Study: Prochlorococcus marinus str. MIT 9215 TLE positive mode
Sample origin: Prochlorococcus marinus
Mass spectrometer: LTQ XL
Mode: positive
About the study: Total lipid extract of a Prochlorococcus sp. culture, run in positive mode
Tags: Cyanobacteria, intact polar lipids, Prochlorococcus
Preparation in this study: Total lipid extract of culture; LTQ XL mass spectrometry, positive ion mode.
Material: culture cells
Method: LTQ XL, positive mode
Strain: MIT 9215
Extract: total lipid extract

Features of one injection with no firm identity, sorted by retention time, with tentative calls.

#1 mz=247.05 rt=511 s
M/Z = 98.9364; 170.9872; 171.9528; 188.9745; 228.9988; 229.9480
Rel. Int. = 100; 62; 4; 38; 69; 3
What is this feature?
Likely inorganic or metal-containing ion.

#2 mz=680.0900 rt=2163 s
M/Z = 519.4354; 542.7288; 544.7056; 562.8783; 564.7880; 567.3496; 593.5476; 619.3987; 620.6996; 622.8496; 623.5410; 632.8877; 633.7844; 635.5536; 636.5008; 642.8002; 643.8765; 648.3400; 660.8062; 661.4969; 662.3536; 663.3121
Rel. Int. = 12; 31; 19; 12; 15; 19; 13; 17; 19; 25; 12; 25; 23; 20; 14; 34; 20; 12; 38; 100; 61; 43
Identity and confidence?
Likely inorganic or metal-containing ion.

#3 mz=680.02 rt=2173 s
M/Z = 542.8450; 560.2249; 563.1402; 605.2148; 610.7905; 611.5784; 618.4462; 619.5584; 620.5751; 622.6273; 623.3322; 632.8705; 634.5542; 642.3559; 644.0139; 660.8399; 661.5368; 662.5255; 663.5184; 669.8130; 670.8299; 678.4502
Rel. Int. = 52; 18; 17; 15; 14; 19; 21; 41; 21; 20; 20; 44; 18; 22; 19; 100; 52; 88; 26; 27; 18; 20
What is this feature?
Likely inorganic or metal-containing ion.

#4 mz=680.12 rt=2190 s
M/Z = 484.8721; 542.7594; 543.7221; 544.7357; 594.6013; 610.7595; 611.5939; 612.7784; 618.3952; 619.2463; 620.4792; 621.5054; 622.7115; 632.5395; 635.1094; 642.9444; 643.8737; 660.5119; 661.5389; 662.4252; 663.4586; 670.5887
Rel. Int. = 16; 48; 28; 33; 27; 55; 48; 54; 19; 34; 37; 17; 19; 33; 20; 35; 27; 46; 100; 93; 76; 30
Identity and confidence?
Likely inorganic or metal-containing ion.

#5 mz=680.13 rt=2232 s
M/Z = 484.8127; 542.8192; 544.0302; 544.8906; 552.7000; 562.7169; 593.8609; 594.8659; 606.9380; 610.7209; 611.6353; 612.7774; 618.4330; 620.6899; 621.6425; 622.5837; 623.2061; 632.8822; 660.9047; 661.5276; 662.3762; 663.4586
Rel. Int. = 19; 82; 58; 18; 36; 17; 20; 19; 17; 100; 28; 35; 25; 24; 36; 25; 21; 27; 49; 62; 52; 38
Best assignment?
Likely inorganic or metal-containing ion.

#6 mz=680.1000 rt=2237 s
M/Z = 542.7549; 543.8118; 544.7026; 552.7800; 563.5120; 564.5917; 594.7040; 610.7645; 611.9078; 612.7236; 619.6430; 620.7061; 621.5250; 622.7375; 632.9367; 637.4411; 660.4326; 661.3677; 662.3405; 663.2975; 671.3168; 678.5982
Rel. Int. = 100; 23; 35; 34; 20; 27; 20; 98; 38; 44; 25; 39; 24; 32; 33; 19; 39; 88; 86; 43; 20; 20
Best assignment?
Likely inorganic or metal-containing ion.

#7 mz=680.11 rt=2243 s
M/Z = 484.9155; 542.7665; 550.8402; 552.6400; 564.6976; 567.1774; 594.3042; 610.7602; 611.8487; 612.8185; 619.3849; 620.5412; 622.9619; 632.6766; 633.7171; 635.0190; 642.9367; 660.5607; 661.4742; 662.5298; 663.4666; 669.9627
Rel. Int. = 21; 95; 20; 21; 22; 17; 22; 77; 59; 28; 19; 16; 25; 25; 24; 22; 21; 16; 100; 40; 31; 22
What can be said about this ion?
Likely inorganic or metal-containing ion.

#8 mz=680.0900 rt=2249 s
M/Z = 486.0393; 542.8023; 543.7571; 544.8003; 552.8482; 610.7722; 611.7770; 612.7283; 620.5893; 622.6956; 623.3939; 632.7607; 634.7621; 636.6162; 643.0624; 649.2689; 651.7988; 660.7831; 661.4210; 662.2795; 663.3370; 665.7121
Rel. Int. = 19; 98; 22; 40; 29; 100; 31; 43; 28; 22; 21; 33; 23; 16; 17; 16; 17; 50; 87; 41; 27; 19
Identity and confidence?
Likely inorganic or metal-containing ion.
